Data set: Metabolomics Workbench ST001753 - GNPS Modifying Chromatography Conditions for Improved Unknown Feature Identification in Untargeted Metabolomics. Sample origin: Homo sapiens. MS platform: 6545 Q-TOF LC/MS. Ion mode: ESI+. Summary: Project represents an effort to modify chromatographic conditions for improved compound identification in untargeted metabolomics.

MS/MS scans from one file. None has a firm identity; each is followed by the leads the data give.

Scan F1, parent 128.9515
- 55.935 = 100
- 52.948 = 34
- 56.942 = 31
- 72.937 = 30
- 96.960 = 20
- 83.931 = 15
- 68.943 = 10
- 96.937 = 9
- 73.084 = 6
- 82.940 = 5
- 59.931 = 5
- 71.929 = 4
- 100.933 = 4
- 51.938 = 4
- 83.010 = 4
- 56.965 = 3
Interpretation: Likely inorganic or metal-containing ion. Estimated probability 0.80.

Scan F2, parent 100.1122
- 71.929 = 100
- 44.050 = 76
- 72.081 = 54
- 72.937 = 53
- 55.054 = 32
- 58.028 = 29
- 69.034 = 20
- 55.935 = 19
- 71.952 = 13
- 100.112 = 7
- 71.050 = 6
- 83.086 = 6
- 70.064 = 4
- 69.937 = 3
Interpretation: C6H14N+; most likely C6H13N as [M+H]+. No structure assigned. Much of the strong signal is not assigned to this ion.

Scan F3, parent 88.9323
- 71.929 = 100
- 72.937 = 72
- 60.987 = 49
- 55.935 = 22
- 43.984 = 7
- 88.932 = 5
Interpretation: Likely inorganic or metal-containing ion. Estimated probability 0.80.

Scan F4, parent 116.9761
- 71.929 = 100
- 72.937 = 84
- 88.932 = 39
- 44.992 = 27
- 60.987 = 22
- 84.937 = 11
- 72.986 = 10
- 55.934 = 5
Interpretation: Likely inorganic or metal-containing ion. Estimated probability 0.80.

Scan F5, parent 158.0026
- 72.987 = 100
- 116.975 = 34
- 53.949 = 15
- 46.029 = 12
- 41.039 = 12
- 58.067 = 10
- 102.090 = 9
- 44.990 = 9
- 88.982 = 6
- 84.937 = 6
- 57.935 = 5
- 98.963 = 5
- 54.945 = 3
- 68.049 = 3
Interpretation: Likely inorganic or metal-containing ion. Estimated probability 0.80.

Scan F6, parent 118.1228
- 59.073 = 100
- 44.050 = 100 <C2H6N+>
- 58.065 = 84 <C3H8N+>
- 72.081 = 73 <C4H10N+>
- 100.112 = 47 <C6H14N+>
- 118.122 = 33 <C6H16NO+ (precursor)>
- 45.034 = 28 <C2H5O+>
- 74.097 = 20 <C4H12N+>
- 46.066 = 20 <C2H8N+>
- 71.929 = 17
- 72.937 = 15
- 73.938 = 5
- 67.934 = 5
- 60.986 = 4
- 70.066 = 3
Interpretation: [M+H]+ of C6H15NO, probably N,N-Diethylethanolamine, CCN(CC)CCO. Class: Organonitrogen compounds. Estimated probability 0.79.
Ranked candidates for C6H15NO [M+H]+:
- 0.79 N,N-Diethylethanolamine, CCN(CC)CCO
- 0.21 other

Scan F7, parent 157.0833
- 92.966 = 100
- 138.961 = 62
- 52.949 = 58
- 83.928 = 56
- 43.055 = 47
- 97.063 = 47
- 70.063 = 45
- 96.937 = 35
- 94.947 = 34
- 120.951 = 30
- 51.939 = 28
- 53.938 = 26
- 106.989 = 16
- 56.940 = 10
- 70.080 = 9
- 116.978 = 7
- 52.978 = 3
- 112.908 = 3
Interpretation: Losses from the precursor: C2H4O2 to 97.063. Fragments with one fitting formula: 43.055 C3H7+.

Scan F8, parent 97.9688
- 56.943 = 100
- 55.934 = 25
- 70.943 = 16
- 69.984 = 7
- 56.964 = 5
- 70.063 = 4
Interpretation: Likely inorganic or metal-containing ion. Estimated probability 0.80.

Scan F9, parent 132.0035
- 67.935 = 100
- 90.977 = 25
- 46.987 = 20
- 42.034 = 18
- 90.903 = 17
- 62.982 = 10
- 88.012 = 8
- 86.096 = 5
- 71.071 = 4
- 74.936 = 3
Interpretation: Likely inorganic or metal-containing ion. Estimated probability 0.80.

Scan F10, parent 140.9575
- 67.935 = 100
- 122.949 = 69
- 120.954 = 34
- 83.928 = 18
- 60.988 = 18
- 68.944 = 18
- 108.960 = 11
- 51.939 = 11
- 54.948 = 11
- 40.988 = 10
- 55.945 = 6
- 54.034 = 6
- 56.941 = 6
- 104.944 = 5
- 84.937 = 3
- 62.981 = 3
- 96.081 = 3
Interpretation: Likely inorganic or metal-containing ion. Estimated probability 0.80.

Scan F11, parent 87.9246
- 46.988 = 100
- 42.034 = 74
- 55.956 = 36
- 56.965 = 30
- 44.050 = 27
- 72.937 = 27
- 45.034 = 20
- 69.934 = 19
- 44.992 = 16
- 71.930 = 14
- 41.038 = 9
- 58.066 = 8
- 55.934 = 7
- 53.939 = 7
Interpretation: Likely inorganic or metal-containing ion. Estimated probability 0.80.

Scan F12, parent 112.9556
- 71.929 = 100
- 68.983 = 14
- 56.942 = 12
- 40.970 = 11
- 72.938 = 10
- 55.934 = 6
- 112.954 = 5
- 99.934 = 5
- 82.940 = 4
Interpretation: Likely inorganic or metal-containing ion. Estimated probability 0.80.

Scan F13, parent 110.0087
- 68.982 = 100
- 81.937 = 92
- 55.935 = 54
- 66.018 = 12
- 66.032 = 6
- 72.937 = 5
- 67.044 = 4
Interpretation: Likely inorganic or metal-containing ion. Estimated probability 0.80.

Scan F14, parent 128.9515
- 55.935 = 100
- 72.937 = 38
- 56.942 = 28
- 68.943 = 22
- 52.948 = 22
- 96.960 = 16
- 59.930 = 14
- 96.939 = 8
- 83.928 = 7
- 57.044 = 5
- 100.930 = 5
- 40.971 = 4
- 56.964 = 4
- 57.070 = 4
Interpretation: Likely inorganic or metal-containing ion. Estimated probability 0.80.

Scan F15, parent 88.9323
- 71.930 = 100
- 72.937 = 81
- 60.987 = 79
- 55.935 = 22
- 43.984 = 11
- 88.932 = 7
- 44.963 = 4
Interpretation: Likely inorganic or metal-containing ion. Estimated probability 0.80.

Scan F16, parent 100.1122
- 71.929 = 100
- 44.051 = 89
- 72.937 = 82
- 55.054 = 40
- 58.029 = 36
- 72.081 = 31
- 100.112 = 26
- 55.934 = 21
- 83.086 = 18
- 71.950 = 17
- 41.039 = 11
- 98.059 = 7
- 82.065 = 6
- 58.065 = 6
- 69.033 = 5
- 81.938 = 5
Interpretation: C6H14N+; most likely C6H13N as [M+H]+. No structure assigned.

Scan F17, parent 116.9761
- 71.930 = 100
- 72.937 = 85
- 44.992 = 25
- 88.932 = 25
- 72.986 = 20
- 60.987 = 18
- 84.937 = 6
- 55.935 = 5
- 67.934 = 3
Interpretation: Likely inorganic or metal-containing ion. Estimated probability 0.80.

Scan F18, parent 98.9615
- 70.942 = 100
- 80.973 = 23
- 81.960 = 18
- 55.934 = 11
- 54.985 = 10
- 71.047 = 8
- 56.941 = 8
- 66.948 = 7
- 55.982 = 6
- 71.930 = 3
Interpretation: Likely inorganic or metal-containing ion. Estimated probability 0.80.

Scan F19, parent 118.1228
- 59.073 = 100
- 58.065 = 97 <C3H8N+>
- 44.050 = 94 <C2H6N+>
- 72.081 = 93 <C4H10N+>
- 100.112 = 57 <C6H14N+>
- 118.123 = 40 <C6H16NO+ (precursor)>
- 72.937 = 37
- 74.096 = 35 <C4H12N+>
- 45.034 = 33 <C2H5O+>
- 71.930 = 14
- 46.066 = 11 <C2H8N+>
- 67.935 = 5
- 91.055 = 4
Interpretation: [M+H]+ of C6H15NO, probably N,N-Diethylethanolamine, CCN(CC)CCO. Class: Organonitrogen compounds. Estimated probability 0.79.
Ranked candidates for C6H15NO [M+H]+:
- 0.79 N,N-Diethylethanolamine, CCN(CC)CCO
- 0.21 other
